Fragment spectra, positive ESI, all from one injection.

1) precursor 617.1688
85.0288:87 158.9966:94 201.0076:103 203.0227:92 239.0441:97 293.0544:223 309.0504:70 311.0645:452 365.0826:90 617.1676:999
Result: Low-mass fragments fit 85.0288 C4H5O2+. No formula scored well. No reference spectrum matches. RT = 18 s

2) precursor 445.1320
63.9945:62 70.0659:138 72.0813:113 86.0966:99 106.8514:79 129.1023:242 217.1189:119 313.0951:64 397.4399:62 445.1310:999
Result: Low-mass fragments fit 129.1023 C6H13N2O+, 86.0966 C5H12N+, 72.0813 C4H10N+. No formula scored well. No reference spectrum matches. RT = 35 s

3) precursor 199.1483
56.9656:96 69.0705:72[C5H9+] 74.0970:111 91.0548:78[C7H7+] 105.0703:71[C8H9+ (C7H10 lost)] 129.0701:66[C10H9+ (C5H10 lost)] 143.0854:189[C11H11+ (C4H8 lost)] 157.1011:322[C12H13+ (C3H6 lost)] 171.1168:137[C13H15+ (C2H4 lost)] 199.1481:999[C15H19+ precursor]
Result: Ion formula C15H19+; adduct and structure open. This scan alone may not settle the call. (p = 0.92). RT = 251 s

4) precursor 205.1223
107.0859:142[C8H11+ (C5H6O2 lost)] 113.9638:209 131.9743:168 135.0802:164[C9H11O+ (C4H6O lost)] 145.1010:102[C11H13+ (C2H4O2 lost)] 159.1170:137[C12H15+ (CH2O2 lost)] 163.1112:118[C11H15O+ (C2H2O lost)] 177.1273:141[C12H17O+ (CO lost)] 187.1480:129 205.1221:999[C13H17O2+ precursor]
Result: Ion formula C13H17O2+; adduct and structure open. (p = 0.97). RT = 284 s

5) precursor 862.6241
89.0585:47 119.9903:55 181.8595:52 252.2690:58[C17H34N+] 264.2682:999[C18H34N+] 265.2712:94 282.2798:113[C18H36NO+] 342.6896:51 394.2973:55[C23H40NO4+] 520.5078:108
Result: Tentatively the lipid Hex2Cer 34:1;O2 (C46H87NO13, [M+H]+). (p = 0.69). RT = 556 s

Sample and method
Source: Rattus norvegicus
MS platform: Q Exactive
Preparation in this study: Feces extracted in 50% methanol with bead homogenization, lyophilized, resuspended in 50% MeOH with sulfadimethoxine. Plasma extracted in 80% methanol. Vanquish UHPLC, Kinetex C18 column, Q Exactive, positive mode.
Treatment: prebiotic diet (GOS and polydextrose)
Material: feces
Latitude and longitude as deposited: 42.06 N, 87.67 W
Extract: methanol-water methanol-water (1:1)
Time: time point 2
Method: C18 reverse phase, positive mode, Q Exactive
Strain: Sprague Dawley
Study: ONR Primary - Stool and Plasma
Accession: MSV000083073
